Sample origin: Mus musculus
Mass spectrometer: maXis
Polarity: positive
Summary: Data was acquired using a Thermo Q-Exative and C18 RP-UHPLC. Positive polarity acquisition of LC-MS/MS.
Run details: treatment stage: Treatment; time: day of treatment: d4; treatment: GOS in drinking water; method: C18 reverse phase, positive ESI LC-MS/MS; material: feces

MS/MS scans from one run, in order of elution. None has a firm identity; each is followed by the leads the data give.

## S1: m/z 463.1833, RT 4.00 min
strong (>30%): 463.1825 [C24H28N2NaO6+ precursor]
medium (5-30%): 448.1575 [C23H25N2NaO6+•] 461.2967
weak (<5%): 110.0710 120.0787 [C6H11NNa+] 156.0791 [C9H11NNa+] 164.0781 177.0542 [C10H9O3+] 187.1466 199.0381 [C12H7O3+] 214.1249 287.1360 [C14H20N2NaO3+] 448.3364 449.1603
Result: Ion formula probably C24H28N2NaO6+. Class: Cinnamic acids and derivatives. This ion alone may not settle the call. (p = 0.86)

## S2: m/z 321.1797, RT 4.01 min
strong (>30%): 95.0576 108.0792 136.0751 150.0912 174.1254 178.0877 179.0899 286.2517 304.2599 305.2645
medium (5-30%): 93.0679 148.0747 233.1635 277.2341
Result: Ion formula probably C17H25N2O4+. A better scan would help confirm this. Some main peaks are unassigned, so the spectrum may be mixed.

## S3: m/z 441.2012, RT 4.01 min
strong (>30%): 145.0288 [C9H5O2+] 177.0546 [C10H9O3+]
medium (5-30%): 97.1007 [C7H13+] 107.0447 [C2H7N2O3+] 116.0705 [C5H10NO2+] 117.0327 [C8H5O+] 124.0385 [C6H6NO2+] 146.0307 149.0583 178.0591 259.0856 265.1552 [C14H21N2O3+] 309.1738 439.1694
Result: Tentatively Diferuloyl putrescine, COc1cc(C=CC(=O)NCCCCNC(=O)C=Cc2ccc(O)c(OC)c2)ccc1O (C24H28N2O6, [M+H]+). Class: Cinnamic acids and derivatives. (p = 0.55).
Structure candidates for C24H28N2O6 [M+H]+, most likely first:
  Diferuloyl putrescine, COc1cc(C=CC(=O)NCCCCNC(=O)C=Cc2ccc(O)c(OC)c2)ccc1O 55%
  COc1cc(C=CC(=O)N(CCCCN)C(=O)C=Cc2ccc(O)c(OC)c2)ccc1O 12%
  COc1cc(C=CC(=O)NCCC(O)CCNC(=O)C=Cc2ccc(O)cc2)ccc1O 3%
  not listed 30%

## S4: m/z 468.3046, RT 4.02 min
strong (>30%): 110.0703 [C5H8N3+] 156.0769 [C6H10N3O2+] 342.1581 465.1912 468.3076 [C24H42N3O6+ precursor]
medium (5-30%): 111.0800 [C7H11O+] 144.0939 [C11H12+•] 177.0535 179.0928 [C10H13NO2+•] 220.0995 [C15H12N2+•] 233.0907 [C12H13N2O3+] 249.0954 251.0986 329.0818
Result: Ion formula probably C24H42N3O6+. A better scan would help confirm this. (p = 0.86).
Structure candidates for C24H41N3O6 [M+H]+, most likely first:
  CCCCCCCCC1OOC(CCCCCCCC(=O)NC(Cc2cnc[nH]2)C(=O)O)O1 (in silico) 16%
  not listed 84%

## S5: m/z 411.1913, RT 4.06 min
strong (>30%): 145.0284 [C9H5O2+] 147.0447 [C9H7O2+] 177.0552 [C10H9O3+]
medium (5-30%): 91.0532 [C7H7+] 117.0332 [C8H5O+] 146.0327 148.0475 149.0600 [C9H9O2+] 178.0580 201.0885 218.1177 [C13H16NO2+] 235.1415
weak (<5%): 349.2316 393.2202
Result: Tentatively COc1cc(C=CC(=O)NCCCCNC(=O)C=Cc2ccc(O)cc2)ccc1O (C23H26N2O5, [M+H]+). Class: Cinnamic acids and derivatives. (p = 0.68).
Structure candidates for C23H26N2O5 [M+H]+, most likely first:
  COc1cc(C=CC(=O)NCCCCNC(=O)C=Cc2ccc(O)cc2)ccc1O 68%
  Coumaroyl feruloylputrescine, COc1cc(C=CC(=O)N(CCCCN)C(=O)C=Cc2ccc(O)cc2)ccc1O 4%
  not listed 28%

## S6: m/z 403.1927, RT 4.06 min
strong (>30%): 331.1726 [C14H28NaO7+ (loss of C3H4O2)] 403.1943 [C17H32NaO9+ precursor]
medium (5-30%): 98.0936 107.0485 [C7H7O+] 112.1110 120.0819 146.0969 206.0553 261.1819 [C15H26NaO2+] 273.1678 332.1739 333.1779 345.1902 400.2741
Result: Likely formula C17H32O9 ([M+Na]+, ion C17H32NaO9+). A better scan would help confirm this. (p = 0.75).
Structure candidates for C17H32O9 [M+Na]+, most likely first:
  C=CCOCCOCCOCCOCCOCCOCCOCC(=O)O 15%
  C=COCCOCCOCCOCCOCCOCCOCCC(=O)O 9%
  C=CC(=O)OCCOCCOCCOCCOCCOCCOCCO 3%
  not listed 73%

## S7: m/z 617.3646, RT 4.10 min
strong (>30%): 177.0527 [C6H5N6O+] 197.1310 214.1551 [C10H20N3O2+] 242.1522 263.1398 [C14H19N2O3+] 337.2207 355.2378 [C22H31N2O2+] 477.9892 540.0051 558.0101
medium (5-30%): 245.9400 309.1640 369.1590 [C21H23NO5+•] 393.9730
Result: Likely formula C31H48N6O7 ([M+H]+, ion C31H49N6O7+). Class: Polypeptides. A better scan would help confirm this. (p = 0.91)

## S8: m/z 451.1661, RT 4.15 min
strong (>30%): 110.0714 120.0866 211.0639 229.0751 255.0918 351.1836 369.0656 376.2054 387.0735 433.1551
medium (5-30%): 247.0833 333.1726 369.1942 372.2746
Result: Losses from the precursor: H2O to 433.1551.

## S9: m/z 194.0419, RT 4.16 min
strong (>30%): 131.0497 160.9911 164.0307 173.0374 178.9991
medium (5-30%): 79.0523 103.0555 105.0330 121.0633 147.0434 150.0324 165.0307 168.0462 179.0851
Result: Losses from the precursor: CH2O to 164.0307.

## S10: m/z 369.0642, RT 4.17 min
strong (>30%): 174.0543 [C10H8NO2+] 189.0555 [C11H9O3+] 223.0278 309.0424 [C17H10ClN2O2+ (loss of C2H4O2)] 327.0551 [C17H12ClN2O3+ (loss of C2H2O)] 351.0528 [C19H12ClN2O3+ (loss of H2O)] 367.2082 369.0641 [C19H14ClN2O4+ precursor]
medium (5-30%): 162.0547 [C9H8NO2+] 179.0012 [C8H4ClN2O+] 187.0067 211.0749 [C14H11O2+] 221.0108 [C10H6ClN2O2+] 315.0531 [C16H12ClN2O3+ (loss of C3H2O)]
Result: Ion formula probably C19H14ClN2O4+. (p = 0.54).
Structure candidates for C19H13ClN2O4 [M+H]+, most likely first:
  CC(=O)c1ccc(N2C(=O)C3=C(c4ccc(Cl)cc4)NOC3C2=O)cc1 15%
  CC(=O)c1ccc(N2C(=O)C3=C(c4ccccc4Cl)NOC3C2=O)cc1 9%
  CC(=O)c1ccc(N2C(=O)C3ON=C(c4ccccc4Cl)C3C2=O)cc1 4%
  not listed 72%

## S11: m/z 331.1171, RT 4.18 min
strong (>30%): 211.0755 [C14H11O2+] 253.0857 [C16H13O3+ (loss of C2H6O3)]
medium (5-30%): 212.0784 225.0917 [C15H13O2+] 254.0905 271.0967 [C16H15O4+ (loss of C2H4O2)]
weak (<5%): 105.0334 107.0504 155.0851 157.1035 183.0812 197.0952 226.0932 272.0998
Result: Ion formula probably C18H19O6+. (p = 0.70).
Structure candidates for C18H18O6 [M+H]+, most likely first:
  O=C(O)CCc1ccc(O)c(-c2cc(CCC(=O)O)ccc2O)c1 30%
  O=C(O)CCc1ccc(Oc2cc(CCC(=O)O)ccc2O)cc1 15%
  not listed 55%

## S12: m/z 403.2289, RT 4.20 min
strong (>30%): 331.2086 [C15H32NaO6+ (loss of C3H4O2)] 403.2298 [C18H36NaO8+ precursor]
medium (5-30%): 332.2134 401.2821
weak (<5%): 95.0833 121.0685 131.0518 147.1142 149.0935 197.1333 206.0535 321.1462 333.2178 388.2814
Result: Likely formula C18H36O8 ([M+Na]+, ion C18H36NaO8+). (p = 0.81).
Structure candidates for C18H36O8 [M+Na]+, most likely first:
  CC(O)COC(C)COC(C)COC(C)COC(C)COCCC(=O)O 30%
  CCC(C)COCCOCCOCCOCCOCCOCCC(=O)O 12%
  CC(O)COC(C)COC(C)COC(C)COC(C)COC(C)C(=O)O (in silico) 3%
  not listed 55%

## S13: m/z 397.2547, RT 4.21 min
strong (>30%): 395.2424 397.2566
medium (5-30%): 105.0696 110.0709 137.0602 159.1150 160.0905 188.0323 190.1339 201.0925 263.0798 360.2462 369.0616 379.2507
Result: Fragments with one fitting formula: 105.0696 C8H9+.

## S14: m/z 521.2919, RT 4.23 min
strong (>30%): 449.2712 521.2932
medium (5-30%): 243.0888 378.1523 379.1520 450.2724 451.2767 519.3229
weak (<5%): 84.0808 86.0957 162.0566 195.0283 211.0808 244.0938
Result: Fragments with one fitting formula: 86.0957 C5H12N+, 84.0808 C5H10N+.

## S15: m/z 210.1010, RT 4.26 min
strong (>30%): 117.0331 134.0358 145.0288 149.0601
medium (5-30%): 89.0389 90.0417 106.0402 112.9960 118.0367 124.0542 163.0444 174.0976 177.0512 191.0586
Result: Fragments with one fitting formula: 89.0389 C7H5+.
